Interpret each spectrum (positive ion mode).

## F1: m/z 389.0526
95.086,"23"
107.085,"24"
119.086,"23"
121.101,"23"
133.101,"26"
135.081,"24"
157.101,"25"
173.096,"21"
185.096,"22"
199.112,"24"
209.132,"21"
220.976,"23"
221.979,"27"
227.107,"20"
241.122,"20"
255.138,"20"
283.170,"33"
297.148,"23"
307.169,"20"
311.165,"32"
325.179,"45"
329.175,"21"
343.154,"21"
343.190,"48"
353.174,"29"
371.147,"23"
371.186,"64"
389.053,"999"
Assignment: Small ions: 157.101 C12H13+, 135.081 C9H11O+, 133.101 C10H13+, 121.101 C9H13+, 119.086 C9H11+, 107.085 C8H11+, 95.086 C7H11+. It comes off at 5.2 min.

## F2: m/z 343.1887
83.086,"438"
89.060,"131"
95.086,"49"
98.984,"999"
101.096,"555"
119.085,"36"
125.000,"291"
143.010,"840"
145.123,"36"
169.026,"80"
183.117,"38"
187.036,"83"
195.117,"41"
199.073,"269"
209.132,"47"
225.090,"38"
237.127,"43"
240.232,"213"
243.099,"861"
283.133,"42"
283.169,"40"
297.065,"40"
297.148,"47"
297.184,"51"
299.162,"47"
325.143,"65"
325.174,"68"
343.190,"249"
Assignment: Tentatively bis(2-butoxyethyl) 2-hydroxyethyl phosphate, CCCCOCCOP(=O)(OCCO)OCCOCCCC (C14H31O7P, [M+H]+). It comes off at 5.2 min.
Peaks:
- 83.086 C6H11+
- 89.060 C4H9O2+
- 95.086 C7H11+
- 98.984 H4O4P+
- 101.096 C6H13O+
- 125.000 C2H6O4P+
- 143.010 C2H8O5P+
- 169.026 C4H10O5P+
- 187.036 C4H12O6P+
- 199.073 C6H16O5P+
- 243.099 C8H20O6P+
- 299.162 C12H28O6P+ loss of C2H4O
- 343.190 C14H32O7P+ (precursor)
Possible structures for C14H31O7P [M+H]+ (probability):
- bis(2-butoxyethyl) 2-hydroxyethyl phosphate, CCCCOCCOP(=O)(OCCO)OCCOCCCC (0.62)
- CCCCOCCOCCOP(=O)(O)OCCOCCCC (in silico) (0.05)
- not listed (0.33)

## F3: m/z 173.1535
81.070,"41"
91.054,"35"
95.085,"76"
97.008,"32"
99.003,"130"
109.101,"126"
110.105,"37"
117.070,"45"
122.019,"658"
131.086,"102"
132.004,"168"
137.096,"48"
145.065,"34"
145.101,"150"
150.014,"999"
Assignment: C10H21O2+; most likely C10H20O2 as [M+H]+. No structure assigned. Much of the strong signal is not assigned to this ion. It comes off at 5.3 min.

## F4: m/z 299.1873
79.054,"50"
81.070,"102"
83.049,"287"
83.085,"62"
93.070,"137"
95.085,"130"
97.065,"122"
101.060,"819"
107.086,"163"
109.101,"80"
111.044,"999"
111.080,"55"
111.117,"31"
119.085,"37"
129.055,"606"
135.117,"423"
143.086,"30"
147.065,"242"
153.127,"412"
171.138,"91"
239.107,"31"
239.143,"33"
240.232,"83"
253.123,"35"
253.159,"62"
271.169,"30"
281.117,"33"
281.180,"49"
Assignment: Small ions: 153.127 C10H17O+, 147.065 C6H11O4+, 135.117 C10H15+, 111.080 C7H11O+, 111.044 C6H7O2+, 109.101 C8H13+, 107.086 C8H11+, 101.060 C5H9O2+, 97.065 C6H9O+, 95.085 C7H11+, 93.070 C7H9+, 83.085 C6H11+, 83.049 C5H7O+, 81.070 C6H9+, 79.054 C6H7+. It comes off at 5.3 min.

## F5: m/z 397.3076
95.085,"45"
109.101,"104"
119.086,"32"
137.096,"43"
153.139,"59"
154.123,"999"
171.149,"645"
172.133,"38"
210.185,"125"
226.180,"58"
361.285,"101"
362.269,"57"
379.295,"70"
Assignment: C22H41N2O4+; most likely C22H40N2O4 as [M+H]+. No structure assigned. It comes off at 5.3 min.
Peaks:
- 95.085 C7H11+
- 109.101 C8H13+
- 137.096 C9H13O+
- 153.139 C9H17N2+
- 154.123 C9H16NO+
- 171.149 C9H19N2O+
- 210.185 C13H24NO+
- 226.180 C13H24NO2+
- 361.285 C22H37N2O2+ loss of 2 H2O
- 362.269 C22H36NO3+ loss of H2O + NH3
- 379.295 C22H39N2O3+ loss of H2O
Possible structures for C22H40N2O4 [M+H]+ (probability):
- NC(=O)CC1(CNC(=O)CCCCCCCCCCCC(=O)O)CCCCC1 (in silico) (0.11)
- not listed (0.89)

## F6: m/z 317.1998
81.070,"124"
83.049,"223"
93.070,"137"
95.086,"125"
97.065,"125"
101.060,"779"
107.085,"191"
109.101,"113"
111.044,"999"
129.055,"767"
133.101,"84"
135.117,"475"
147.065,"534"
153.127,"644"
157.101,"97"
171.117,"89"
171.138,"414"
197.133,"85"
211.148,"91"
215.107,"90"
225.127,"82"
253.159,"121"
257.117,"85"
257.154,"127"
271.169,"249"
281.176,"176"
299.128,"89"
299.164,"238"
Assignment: Small ions: 171.138 C10H19O2+, 171.117 C13H15+, 157.101 C12H13+, 153.127 C10H17O+, 135.117 C10H15+, 133.101 C10H13+, 111.044 C6H7O2+, 109.101 C8H13+, 107.085 C8H11+, 101.060 C5H9O2+, 97.065 C6H9O+, 95.086 C7H11+, 93.070 C7H9+, 83.049 C5H7O+, 81.070 C6H9+. It comes off at 5.3 min.

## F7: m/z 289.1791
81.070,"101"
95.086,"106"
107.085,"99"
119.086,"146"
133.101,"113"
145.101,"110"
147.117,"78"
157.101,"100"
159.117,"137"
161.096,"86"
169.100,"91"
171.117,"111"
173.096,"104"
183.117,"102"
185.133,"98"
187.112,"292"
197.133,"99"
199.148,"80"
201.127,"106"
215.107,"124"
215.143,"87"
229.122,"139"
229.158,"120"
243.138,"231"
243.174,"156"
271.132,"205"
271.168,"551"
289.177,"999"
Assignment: Neutral losses: H2O to 271.168, CH2O2 to 243.174, C2H6O to 243.138, C2H4O2 to 229.158. Small ions: 171.117 C13H15+, 159.117 C12H15+, 157.101 C12H13+, 147.117 C11H15+, 145.101 C11H13+, 133.101 C10H13+, 119.086 C9H11+, 107.085 C8H11+, 95.086 C7H11+, 81.070 C6H9+. It comes off at 5.3 min.

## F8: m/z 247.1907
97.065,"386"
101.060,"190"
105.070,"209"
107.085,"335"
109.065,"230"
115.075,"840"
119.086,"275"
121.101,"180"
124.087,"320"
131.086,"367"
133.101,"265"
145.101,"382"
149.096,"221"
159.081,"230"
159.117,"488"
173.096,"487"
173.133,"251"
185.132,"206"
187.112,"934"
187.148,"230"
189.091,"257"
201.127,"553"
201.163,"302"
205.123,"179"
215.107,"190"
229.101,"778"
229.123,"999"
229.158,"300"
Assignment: Best ion formula, uncertain: C13H27O4+. This ion alone may not settle the call. It comes off at 5.4 min.

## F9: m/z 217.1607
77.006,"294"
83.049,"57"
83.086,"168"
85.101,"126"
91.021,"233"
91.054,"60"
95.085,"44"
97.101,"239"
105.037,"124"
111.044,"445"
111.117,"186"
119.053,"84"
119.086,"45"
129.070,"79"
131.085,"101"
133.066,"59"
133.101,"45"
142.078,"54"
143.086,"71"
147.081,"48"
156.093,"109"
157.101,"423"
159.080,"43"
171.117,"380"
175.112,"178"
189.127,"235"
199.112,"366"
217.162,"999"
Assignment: Best ion formula, uncertain: C12H25OS+. It comes off at 5.5 min.

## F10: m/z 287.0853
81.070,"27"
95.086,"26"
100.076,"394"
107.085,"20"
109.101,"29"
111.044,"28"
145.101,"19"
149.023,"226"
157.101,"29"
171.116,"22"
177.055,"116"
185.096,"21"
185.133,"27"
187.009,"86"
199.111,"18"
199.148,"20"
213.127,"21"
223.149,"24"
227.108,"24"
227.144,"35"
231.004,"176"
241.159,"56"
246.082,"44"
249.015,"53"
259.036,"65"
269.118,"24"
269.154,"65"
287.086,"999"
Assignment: Small ions: 157.101 C12H13+, 111.044 C6H7O2+, 107.085 C8H11+, 100.076 C5H10NO+, 95.086 C7H11+, 81.070 C6H9+. It comes off at 5.5 min.

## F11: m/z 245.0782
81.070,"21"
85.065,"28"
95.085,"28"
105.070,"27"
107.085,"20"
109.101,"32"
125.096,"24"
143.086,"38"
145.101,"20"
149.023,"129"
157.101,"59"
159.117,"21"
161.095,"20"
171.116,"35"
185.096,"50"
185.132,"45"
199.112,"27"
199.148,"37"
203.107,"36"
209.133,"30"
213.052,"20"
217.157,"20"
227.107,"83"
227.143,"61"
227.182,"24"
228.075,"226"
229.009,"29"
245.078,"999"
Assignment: Best ion formula, uncertain: C12H14NaO4+. It comes off at 5.5 min.
Peaks:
- 81.070 C6H9+
- 85.065 C5H9O+
- 95.085 C7H11+
- 105.070 C8H9+
- 107.085 C8H11+
- 109.101 C8H13+
- 125.096 C8H13O+
- 143.086 C11H11+
- 149.023 C8H5O3+ loss of C4H9NaO
- 161.095 C11H13O+ loss of CHNaO3
- 213.052 C11H10NaO3+ loss of CH4O
- 228.075 C12H13NaO3+•
- 245.078 C12H14NaO4+ (precursor)

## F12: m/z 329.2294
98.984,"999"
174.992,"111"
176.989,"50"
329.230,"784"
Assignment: Ion formula C16H34NaO5+; adduct and structure open. This ion alone may not settle the call. It comes off at 5.5 min.

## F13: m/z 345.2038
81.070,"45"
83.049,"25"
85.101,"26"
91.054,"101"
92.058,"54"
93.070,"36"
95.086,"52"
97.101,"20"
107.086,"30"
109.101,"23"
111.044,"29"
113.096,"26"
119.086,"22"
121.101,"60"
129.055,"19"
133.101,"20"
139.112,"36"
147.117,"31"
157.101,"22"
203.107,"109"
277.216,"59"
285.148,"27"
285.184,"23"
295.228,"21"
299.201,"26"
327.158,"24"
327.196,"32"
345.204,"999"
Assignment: C19H30NaO4+; most likely C19H30O4 as [M+Na]+. No structure assigned. This ion alone may not settle the call. It comes off at 5.6 min.
Peaks:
- 81.070 C6H9+
- 83.049 C5H7O+
- 85.101 C6H13+
- 91.054 C7H7+
- 93.070 C7H9+
- 95.086 C7H11+
- 97.101 C7H13+
- 107.086 C8H11+
- 109.101 C8H13+
- 111.044 C6H7O2+
- 113.096 C7H13O+
- 119.086 C9H11+
- 121.101 C9H13+
- 129.055 C6H9O3+
- 133.101 C10H13+
- 139.112 C9H15O+
- 147.117 C11H15+
- 157.101 C12H13+
- 203.107 C13H15O2+
- 277.216 C18H29O2+ loss of CHNaO2
- 285.184 C19H25O2+ loss of H5NaO2
- 345.204 C19H30NaO4+ (precursor)

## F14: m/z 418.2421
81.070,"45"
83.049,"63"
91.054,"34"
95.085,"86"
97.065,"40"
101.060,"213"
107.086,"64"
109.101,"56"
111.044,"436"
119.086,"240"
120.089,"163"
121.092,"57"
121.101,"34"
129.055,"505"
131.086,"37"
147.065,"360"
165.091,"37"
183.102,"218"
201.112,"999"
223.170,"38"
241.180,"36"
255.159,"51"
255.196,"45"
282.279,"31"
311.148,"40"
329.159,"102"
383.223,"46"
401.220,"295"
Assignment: Small ions: 147.065 C6H11O4+, 129.055 C6H9O3+, 119.086 C9H11+, 111.044 C6H7O2+, 109.101 C8H13+, 107.086 C8H11+, 101.060 C5H9O2+, 95.085 C7H11+, 83.049 C5H7O+. Formula candidates: C20H36NO8+ (score 0.11, explains 82%). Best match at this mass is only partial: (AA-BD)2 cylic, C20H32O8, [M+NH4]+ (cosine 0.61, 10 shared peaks). It comes off at 5.6 min.

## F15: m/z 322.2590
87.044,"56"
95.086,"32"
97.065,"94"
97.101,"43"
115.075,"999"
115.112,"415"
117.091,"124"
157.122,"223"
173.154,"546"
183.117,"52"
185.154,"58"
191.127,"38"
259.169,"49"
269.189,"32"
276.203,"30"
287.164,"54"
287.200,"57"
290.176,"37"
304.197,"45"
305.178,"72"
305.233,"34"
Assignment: C16H36NO5+; most likely C16H32O5 as [M+NH4]+. No structure assigned. It comes off at 5.6 min.
Peaks:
- 87.044 C4H7O2+
- 97.065 C6H9O+
- 97.101 C7H13+
- 115.075 C6H11O2+
- 115.112 C7H15O+
- 117.091 C6H13O2+
- 157.122 C9H17O2+
- 173.154 C10H21O2+

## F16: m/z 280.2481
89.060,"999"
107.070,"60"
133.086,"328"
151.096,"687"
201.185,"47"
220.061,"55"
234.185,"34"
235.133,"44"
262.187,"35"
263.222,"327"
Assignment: Tentatively 2-[2-(2-octoxyethoxy)ethoxy]ethanol, CCCCCCCCOCCOCCOCCO or a related isomer (C14H30O4, [M+NH4]+). Likely class: Organooxygen compounds. It comes off at 5.6 min.
Peaks:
- 107.070 C4H11O3+
- 151.096 C6H15O4+
- 201.185 C12H25O2+ loss of C2H9NO2
- 263.222 C14H31O4+ loss of NH3
Possible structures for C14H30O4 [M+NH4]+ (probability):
- 2-[2-(2-octoxyethoxy)ethoxy]ethanol, CCCCCCCCOCCOCCOCCO (0.43)
- not listed (0.57)

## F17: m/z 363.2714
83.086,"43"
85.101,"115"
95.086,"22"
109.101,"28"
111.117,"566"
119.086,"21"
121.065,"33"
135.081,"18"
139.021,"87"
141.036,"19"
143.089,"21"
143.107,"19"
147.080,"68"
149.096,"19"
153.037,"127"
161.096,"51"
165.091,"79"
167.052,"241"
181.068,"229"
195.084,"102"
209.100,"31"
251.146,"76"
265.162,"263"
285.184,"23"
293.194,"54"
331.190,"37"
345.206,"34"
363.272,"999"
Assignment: Best ion formula, uncertain: C23H39OS+. It comes off at 5.7 min.
Peaks:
- 83.086 C6H11+
- 85.101 C6H13+
- 109.101 C8H13+
- 111.117 C8H15+
- 121.065 C8H9O+
- 139.021 C7H7OS+
- 147.080 C10H11O+
- 153.037 C8H9OS+
- 161.096 C11H13O+
- 167.052 C9H11OS+
- 181.068 C10H13OS+
- 195.084 C11H15OS+
- 209.100 C12H17OS+
- 251.146 C15H23OS+
- 265.162 C16H25OS+ loss of C7H14
- 293.194 C18H29OS+ loss of C5H10
- 363.272 C23H39OS+ (precursor)

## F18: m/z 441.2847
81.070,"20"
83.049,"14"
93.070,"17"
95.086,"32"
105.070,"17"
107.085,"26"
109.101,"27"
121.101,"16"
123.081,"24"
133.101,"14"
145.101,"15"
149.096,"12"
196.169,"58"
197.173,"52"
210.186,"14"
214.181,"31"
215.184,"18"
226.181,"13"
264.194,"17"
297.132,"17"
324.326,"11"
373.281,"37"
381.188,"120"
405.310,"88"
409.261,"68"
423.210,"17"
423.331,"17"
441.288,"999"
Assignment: Small ions: 149.096 C10H13O+, 145.101 C11H13+, 133.101 C10H13+, 123.081 C8H11O+, 121.101 C9H13+, 109.101 C8H13+, 107.085 C8H11+, 105.070 C8H9+, 95.086 C7H11+, 93.070 C7H9+, 83.049 C5H7O+, 81.070 C6H9+. It comes off at 5.7 min.

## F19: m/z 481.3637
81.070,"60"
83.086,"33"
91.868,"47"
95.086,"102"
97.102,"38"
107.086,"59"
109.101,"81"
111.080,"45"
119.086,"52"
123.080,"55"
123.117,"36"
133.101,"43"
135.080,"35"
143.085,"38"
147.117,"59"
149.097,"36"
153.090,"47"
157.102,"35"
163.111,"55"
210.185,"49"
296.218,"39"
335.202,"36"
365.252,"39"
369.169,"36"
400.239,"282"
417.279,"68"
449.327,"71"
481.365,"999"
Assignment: Small ions: 163.111 C11H15O+, 157.102 C12H13+, 149.097 C10H13O+, 147.117 C11H15+, 143.085 C11H11+, 135.080 C9H11O+, 133.101 C10H13+, 123.117 C9H15+, 123.080 C8H11O+, 119.086 C9H11+, 111.080 C7H11O+, 109.101 C8H13+, 107.086 C8H11+, 97.102 C7H13+, 95.086 C7H11+, 83.086 C6H11+, 81.070 C6H9+. It comes off at 5.7 min.

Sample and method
Source given for the study: environmental samples
Acquired on: Q Exactive
Preparation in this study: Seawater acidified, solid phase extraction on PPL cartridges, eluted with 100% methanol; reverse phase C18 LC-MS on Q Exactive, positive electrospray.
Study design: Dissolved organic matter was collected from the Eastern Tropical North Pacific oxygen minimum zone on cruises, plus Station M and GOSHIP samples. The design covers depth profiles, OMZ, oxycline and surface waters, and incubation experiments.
Extract: solid phase extraction (PPL), methanol
Method: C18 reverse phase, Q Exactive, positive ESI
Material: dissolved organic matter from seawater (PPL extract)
Dataset: Lab ETNP 2017 and 2018
Keywords: DOM, marine metabolomes
MassIVE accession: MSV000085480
